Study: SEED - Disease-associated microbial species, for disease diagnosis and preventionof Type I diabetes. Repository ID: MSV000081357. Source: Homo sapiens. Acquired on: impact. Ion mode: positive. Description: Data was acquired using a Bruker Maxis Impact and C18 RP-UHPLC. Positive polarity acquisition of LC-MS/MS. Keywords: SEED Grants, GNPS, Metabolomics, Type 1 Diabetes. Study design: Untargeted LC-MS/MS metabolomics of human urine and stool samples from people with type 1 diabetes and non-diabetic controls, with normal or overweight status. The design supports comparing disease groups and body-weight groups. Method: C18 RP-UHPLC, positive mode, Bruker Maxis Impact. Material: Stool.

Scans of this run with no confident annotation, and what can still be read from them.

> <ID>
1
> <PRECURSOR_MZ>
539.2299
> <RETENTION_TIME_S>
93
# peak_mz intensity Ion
539.2318 1000 C28H36NaO9+ precursor
337.1058 958 C18H18NaO5+
338.1083 164
225.1094 84
301.1262 64 C12H22NaO7+
319.1355 59
421.1687 54
261.0968 42 C9H18NaO7+
223.0953 40 C10H16NaO4+
223.1423 32
339.1133 26
303.0909 22
521.2219 21
ID: Best ion formula, uncertain: C28H36NaO9+. Estimated probability 0.78.

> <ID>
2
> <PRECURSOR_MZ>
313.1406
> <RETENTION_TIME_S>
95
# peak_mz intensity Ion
149.0611 1000 C9H9O2+ (loss of C5H12N2O4)
105.0343 356 C7H5O+
208.1004 237
216.1232 213 C10H18NO4+ (loss of C4H3NO2)
134.0977 122 C9H12N+ (loss of C5H9NO6)
265.1027 106
236.0959 105
192.1022 104 C11H14NO2+ (loss of C3H7NO4)
245.0361 92
311.1068 88
260.0939 85 C14H14NO4+ (loss of 2 H2O + NH3)
218.0823 81 C12H12NO3+ (loss of C2H9NO3)
159.0673 77 C7H11O4+ (loss of C7H10N2O2)
110.0696 76
217.0989 76 C12H13N2O2+ (loss of C2H8O4)
103.0407 72 C4H7O3+
150.0598 71
235.1096 71 C12H15N2O3+ (loss of C2H6O3)
294.9178 70
101.0645 68
162.0550 66
165.0244 65
ID: Best ion formula, uncertain: C14H21N2O6+. The call may need more than this one scan. Estimated probability 0.72.

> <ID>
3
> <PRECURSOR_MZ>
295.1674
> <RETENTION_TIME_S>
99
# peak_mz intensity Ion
295.1673 1000 C15H23N2O4+ precursor
195.1148 805 C10H15N2O2+ (loss of C5H8O2)
133.0767 155 C8H9N2+ (loss of C7H14O4)
258.9642 103
293.1478 97
101.0595 94 C5H9O2+ (loss of C10H14N2O2)
196.1158 88
177.1044 67 C10H13N2O+ (loss of C5H10O3)
144.0832 61 C10H10N+ (loss of C5H13NO4)
95.0606 59 C5H7N2+
194.1166 48
178.0999 46
120.0821 45 C8H10N+ (loss of C7H13NO4)
233.9683 45
197.1263 44
149.1066 43
276.9779 43
121.0758 42
162.0547 41
194.0678 41
191.1182 34 C11H15N2O+ (loss of C4H8O3)
147.0954 34
ID: Best ion formula, uncertain: C15H23N2O4+. Estimated probability 0.61.

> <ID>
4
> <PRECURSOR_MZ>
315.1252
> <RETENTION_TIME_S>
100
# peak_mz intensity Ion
149.0608 1000 C9H9O2+ (loss of C9H10O3)
105.0348 352 C7H5O+
208.0980 235
313.1857 142
192.1034 120
236.0945 101
150.0611 98
218.0847 98
173.1306 95
158.0979 91
84.0820 80
166.0983 77
229.1333 77
190.0863 75
86.0966 73
260.0934 72
217.0968 70
116.0719 70
250.1102 65
312.9263 64
184.1082 62
278.1005 62
ID: Tentatively Diethylene glycol dibenzoate, O=C(OCCOCCOC(=O)c1ccccc1)c1ccccc1 (C18H18O5, [M+H]+). This scan alone may not settle the call. Estimated probability 0.65.
Structure candidates for C18H18O5 [M+H]+, most likely first: Diethylene glycol dibenzoate, O=C(OCCOCCOC(=O)c1ccccc1)c1ccccc1: 65%; none of these: 35%

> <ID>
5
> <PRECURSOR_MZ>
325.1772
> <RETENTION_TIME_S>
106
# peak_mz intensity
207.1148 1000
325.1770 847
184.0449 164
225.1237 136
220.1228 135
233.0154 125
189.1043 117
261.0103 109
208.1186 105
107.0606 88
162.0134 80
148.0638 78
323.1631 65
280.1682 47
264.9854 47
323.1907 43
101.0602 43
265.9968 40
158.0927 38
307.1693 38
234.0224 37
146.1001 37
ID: Tentative formulas, best first: C16H25N2O5+ (62% of fragment height). If right, neutral C16H24N2O5, [M+H]+. If C16H25N2O5+: fragments: 225.1237 C11H17N2O3+, 207.1148 C11H15N2O2+, 189.1043 C11H13N2O+, 107.0606 C6H7N2+, 101.0602 C5H9O2+.

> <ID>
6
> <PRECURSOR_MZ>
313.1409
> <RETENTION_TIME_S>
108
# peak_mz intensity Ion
149.0605 1000 C9H9O2+ (loss of C5H12N2O4)
158.0978 378 C11H12N+ (loss of C3H9NO6)
208.0984 346 C11H14NO3+ (loss of C3H7NO3)
105.0348 294 C7H5O+
192.1042 182 C11H14NO2+ (loss of C3H7NO4)
260.0956 112 C14H14NO4+ (loss of 2 H2O + NH3)
218.0825 108 C12H12NO3+ (loss of C2H9NO3)
236.0947 100 C12H14NO4+ (loss of C2H7NO2)
143.0756 91
278.1070 89
196.0982 73 C10H14NO3+ (loss of C4H7NO3)
189.1055 71
150.0808 71
311.1931 71
173.1288 70 C8H17N2O2+ (loss of C6H4O4)
175.0297 68
116.0716 64 C5H10NO2+ (loss of C9H11NO4)
176.1101 59
311.1065 58
159.1017 55
190.0884 55 C11H12NO2+ (loss of C3H9NO4)
253.1243 54
ID: Best ion formula, uncertain: C14H21N2O6+. Estimated probability 0.65.

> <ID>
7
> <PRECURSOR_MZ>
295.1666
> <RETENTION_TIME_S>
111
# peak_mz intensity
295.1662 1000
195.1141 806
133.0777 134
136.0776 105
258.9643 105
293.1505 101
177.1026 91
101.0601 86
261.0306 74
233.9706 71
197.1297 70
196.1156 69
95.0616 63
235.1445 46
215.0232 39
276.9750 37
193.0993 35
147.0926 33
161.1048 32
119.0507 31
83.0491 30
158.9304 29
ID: Tentative formulas, best first: C15H23N2O4+ (73% of fragment height). If right, neutral C15H22N2O4, [M+H]+. If C15H23N2O4+: fragment formulas: 235.1445 C13H19N2O2+, 197.1297 C10H17N2O2+, 195.1141 C10H15N2O2+, 193.0993 C10H13N2O2+, 177.1026 C10H13N2O+, 147.0926 C9H11N2+, 136.0776 C8H10NO+, 133.0777 C8H9N2+, 101.0601 C5H9O2+, 95.0616 C5H7N2+.

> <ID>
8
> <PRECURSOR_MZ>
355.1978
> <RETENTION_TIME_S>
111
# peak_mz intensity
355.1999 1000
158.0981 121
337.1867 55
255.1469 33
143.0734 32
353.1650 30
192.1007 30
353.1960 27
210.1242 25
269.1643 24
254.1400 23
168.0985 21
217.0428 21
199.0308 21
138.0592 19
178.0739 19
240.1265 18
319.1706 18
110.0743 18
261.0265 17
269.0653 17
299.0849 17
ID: Mass differences fit H2O to 337.1867. By mass alone: 158.0981 C11H12N+.

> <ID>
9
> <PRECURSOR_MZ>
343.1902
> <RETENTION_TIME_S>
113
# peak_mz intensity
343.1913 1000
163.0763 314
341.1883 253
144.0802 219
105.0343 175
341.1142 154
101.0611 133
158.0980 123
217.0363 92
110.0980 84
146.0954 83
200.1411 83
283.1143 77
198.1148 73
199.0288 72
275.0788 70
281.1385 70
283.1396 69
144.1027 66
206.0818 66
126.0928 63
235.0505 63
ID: By mass alone: 158.0980 C11H12N+, 110.0980 C7H12N+, 101.0611 C5H9O2+.

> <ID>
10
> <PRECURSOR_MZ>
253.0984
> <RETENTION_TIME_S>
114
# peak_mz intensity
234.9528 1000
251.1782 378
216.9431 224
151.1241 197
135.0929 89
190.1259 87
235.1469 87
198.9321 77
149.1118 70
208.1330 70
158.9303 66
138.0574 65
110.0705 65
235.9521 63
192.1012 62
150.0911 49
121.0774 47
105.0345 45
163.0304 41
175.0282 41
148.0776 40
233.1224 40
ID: Best ion formula, uncertain: C13H14N2NaO2+. Another ion of the same compound would help confirm this. Much of the strong signal is not assigned to this ion.

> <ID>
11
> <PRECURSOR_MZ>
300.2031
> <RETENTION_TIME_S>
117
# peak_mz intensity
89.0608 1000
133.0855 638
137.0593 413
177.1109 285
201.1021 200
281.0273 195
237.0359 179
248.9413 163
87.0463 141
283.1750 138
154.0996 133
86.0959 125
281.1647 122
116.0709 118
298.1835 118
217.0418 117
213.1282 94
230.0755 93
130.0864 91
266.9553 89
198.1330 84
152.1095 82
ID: Best ion formula, uncertain: C12H30NO7+. This scan alone may not settle the call.

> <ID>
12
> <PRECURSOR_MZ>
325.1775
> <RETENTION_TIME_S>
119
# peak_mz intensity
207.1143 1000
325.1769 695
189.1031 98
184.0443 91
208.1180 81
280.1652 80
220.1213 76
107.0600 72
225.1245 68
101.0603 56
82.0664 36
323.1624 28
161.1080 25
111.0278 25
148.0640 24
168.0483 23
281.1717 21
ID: Tentative formulas, best first: C16H25N2O5+ (67% of fragment height).

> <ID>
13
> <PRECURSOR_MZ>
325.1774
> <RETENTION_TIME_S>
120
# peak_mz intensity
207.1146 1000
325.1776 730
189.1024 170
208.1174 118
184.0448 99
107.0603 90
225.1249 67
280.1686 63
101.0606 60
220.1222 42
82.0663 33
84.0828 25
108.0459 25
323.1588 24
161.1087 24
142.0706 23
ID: Tentative formulas, best first: C16H25N2O5+ (69% of fragment height).

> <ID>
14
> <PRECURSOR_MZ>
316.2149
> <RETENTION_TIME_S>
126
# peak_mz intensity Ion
149.0613 1000 C9H9O2+ (loss of C7H21NO3)
105.0345 515 C7H5O+
102.0920 349 C5H12NO+
150.0656 189
123.1170 157 C9H15+ (loss of C7H15NO5)
261.1333 138
173.1314 137
316.2123 127 C16H30NO5+ precursor
72.0815 100 C4H10N+
250.9440 94
128.1089 82 C7H14NO+ (loss of C9H16O4)
219.1157 78
86.0976 77 C5H12N+
103.0415 74
159.1116 65
198.0581 63
219.1505 62
220.1353 62 C13H18NO2+ (loss of C3H12O3)
87.0456 60 C4H7O2+
157.0753 60
81.0706 59 C6H9+
84.0812 56 C5H10N+
ID: Best ion formula, uncertain: C16H30NO5+. This scan alone may not settle the call. Estimated probability 0.80.

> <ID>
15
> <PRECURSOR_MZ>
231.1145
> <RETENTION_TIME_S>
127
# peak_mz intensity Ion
158.0987 1000 C11H12N+ (loss of C2H3NO2)
212.0389 410
143.0733 351 C10H9N+•
158.0280 284
168.0828 274 C12H10N+ (loss of CH5NO2)
154.0644 185
130.0654 174 C9H8N+ indolylmethyl (quinolinium)
157.0883 132
221.0723 127
108.0444 117 C6H6NO+ (loss of C7H9NO)
146.0590 113
156.0820 110 C11H10N+ (loss of C2H5NO2)
203.0597 110
144.0806 96
169.0854 73
167.0733 68
159.1006 66
229.0668 66
173.0132 64
185.0480 60
213.0445 58
117.0599 52
ID: [M+H]+ of C13H14N2O2, probably Tetrahydroharman-3-carboxylic acid, CC1NC(C(=O)O)Cc2c1[nH]c1ccccc21. Likely class: Harmala alkaloids. This scan alone may not settle the call. Estimated probability 0.80.
Structure candidates for C13H14N2O2 [M+H]+, most likely first: Tetrahydroharman-3-carboxylic acid, CC1NC(C(=O)O)Cc2c1[nH]c1ccccc21: 80%; none of these: 20%

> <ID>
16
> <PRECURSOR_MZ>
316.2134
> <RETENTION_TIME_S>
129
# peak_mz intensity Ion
149.0609 1000 C9H9O2+ (loss of C7H21NO3)
105.0340 373 C7H5O+
102.0916 337 C5H12NO+
123.1189 143 C9H15+ (loss of C7H15NO5)
150.0649 135
261.1326 133
86.0977 108 C5H12N+
159.1158 103
316.2120 103 C16H30NO5+ precursor
173.1340 96 C13H17+ (loss of C3H13NO5)
103.0392 85 C4H7O3+
72.0809 70 C4H10N+
198.0617 68
298.1112 68
87.0453 66 C4H7O2+
205.0734 63
128.1064 61
219.1148 61
314.1711 57
81.0721 57
84.0818 56 C5H10N+
121.0664 49 C8H9O+ (loss of C8H21NO4)
ID: Best ion formula, uncertain: C16H30NO5+. This scan alone may not settle the call. Estimated probability 0.86.

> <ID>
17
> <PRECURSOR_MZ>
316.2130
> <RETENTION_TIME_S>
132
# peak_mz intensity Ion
149.0610 1000 C9H9O2+ (loss of C7H21NO3)
102.0921 669 C5H12NO+
105.0341 307 C7H5O+
123.1186 258 C9H15+ (loss of C7H15NO5)
316.2159 177 C16H30NO5+ precursor
173.1288 172
219.1118 151
159.1137 147
86.0970 134 C5H12N+
261.1335 127
150.0641 106
84.0806 106 C5H10N+
225.1043 97
314.2155 92
115.0409 87 C5H7O3+
259.1176 82
103.0396 78 C4H7O3+
314.1856 70
314.1433 63
128.1075 58 C7H14NO+ (loss of C9H16O4)
217.0963 57
81.0702 56 C6H9+
ID: Best ion formula, uncertain: C16H30NO5+. This scan alone may not settle the call. Estimated probability 0.82.

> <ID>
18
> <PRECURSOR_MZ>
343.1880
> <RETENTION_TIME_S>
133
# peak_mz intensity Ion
343.1873 1000 C16H27N2O6+ precursor
341.1729 125
101.0607 105 C5H9O2+
105.0346 66 C7H5O+
198.1133 63 C10H16NO3+ (loss of C6H11NO3)
185.0812 56 C9H13O4+ (loss of C7H14N2O2)
341.1199 53
153.0560 51 C8H9O3+ (loss of C8H18N2O3)
325.1771 46 C16H25N2O5+ (loss of H2O)
163.0766 40 C10H11O2+ (loss of C6H16N2O4)
301.1781 36 C14H25N2O5+ (loss of C2H2O)
116.0742 35
216.1241 34 C10H18NO4+ (loss of C6H9NO2)
181.0511 34 C9H9O4+ (loss of C7H18N2O2)
261.1622 32 C15H21N2O2+ (loss of CH6O4)
152.1090 32 C9H14NO+ (loss of C7H13NO5)
152.0740 29
226.1110 29 C14H14N2O+•
130.0882 28 C6H12NO2+
125.0626 27
297.1840 27 C15H25N2O4+ (loss of CH2O2)
223.1059 27
ID: Best ion formula, uncertain: C16H27N2O6+. Estimated probability 0.81.

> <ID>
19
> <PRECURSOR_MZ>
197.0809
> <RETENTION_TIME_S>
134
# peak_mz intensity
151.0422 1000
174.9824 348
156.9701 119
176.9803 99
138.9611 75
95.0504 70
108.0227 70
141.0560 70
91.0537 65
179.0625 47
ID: Best ion formula, uncertain: C10H13O4+. Much of the strong signal is not assigned to this ion.

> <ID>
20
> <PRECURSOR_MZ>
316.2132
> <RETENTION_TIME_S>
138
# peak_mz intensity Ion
102.0921 1000 C5H12NO+
149.0607 522 C9H9O2+ (loss of C7H21NO3)
123.1182 354 C9H15+ (loss of C7H15NO5)
316.2132 199 C16H30NO5+ precursor
105.0345 182 C7H5O+
115.0393 161 C5H7O3+
84.0821 101 C5H10N+
81.0708 91 C6H9+
225.1056 89
128.1079 86 C7H14NO+ (loss of C9H16O4)
159.1152 67
103.0958 65
219.1119 64
86.0973 58 C5H12N+
314.1726 56
173.1269 50
259.1147 45
95.0864 43 C7H11+
150.0641 42
116.0715 38
124.1203 33
301.1241 27
ID: C16H30NO5+; most likely C16H29NO5 as [M+H]+. No structure assigned. Estimated probability 0.87.
Structure candidates for C16H29NO5 [M+H]+, most likely first: COC(=O)CCC(=O)OCCN1C(C)(C)CC(O)CC1(C)C: 21%; COC(=O)CCC(=O)OC1CC(C)(C)N(CCO)C(C)(C)C1 (in silico): 6%; none of these: 73%

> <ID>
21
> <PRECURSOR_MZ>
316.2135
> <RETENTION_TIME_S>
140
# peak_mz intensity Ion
102.0922 1000 C5H12NO+
149.0611 434 C9H9O2+ (loss of C7H21NO3)
123.1169 323 C9H15+ (loss of C7H15NO5)
316.2140 199 C16H30NO5+ precursor
105.0341 151 C7H5O+
128.1084 120 C7H14NO+ (loss of C9H16O4)
159.1142 119
81.0697 92 C6H9+
150.0642 88
114.0669 87
219.1140 82
259.1169 75
115.0393 74 C5H7O3+
173.1306 73
84.0804 56 C5H10N+
86.0976 54 C5H12N+
314.1783 54
103.0942 52
158.0978 42 C11H12N+ (loss of C5H18O5)
138.0947 35
116.0711 34
225.1024 33
ID: C16H30NO5+; most likely C16H29NO5 as [M+H]+. No structure assigned. Likely class: Fatty Acyls. Estimated probability 0.86.
Structure candidates for C16H29NO5 [M+H]+, most likely first: COC(=O)CCC(=O)OCCN1C(C)(C)CC(O)CC1(C)C: 21%; COC(=O)CCC(=O)OC1CC(C)(C)N(CCO)C(C)(C)C1 (in silico): 6%; none of these: 73%

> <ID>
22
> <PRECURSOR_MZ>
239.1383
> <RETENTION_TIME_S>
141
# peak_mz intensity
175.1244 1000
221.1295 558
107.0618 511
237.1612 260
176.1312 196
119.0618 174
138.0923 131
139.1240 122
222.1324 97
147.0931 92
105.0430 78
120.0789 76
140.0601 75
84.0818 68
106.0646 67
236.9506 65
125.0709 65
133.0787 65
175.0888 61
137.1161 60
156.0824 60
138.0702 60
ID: By mass alone: 139.1240 C8H15N2+, 84.0818 C5H10N+.
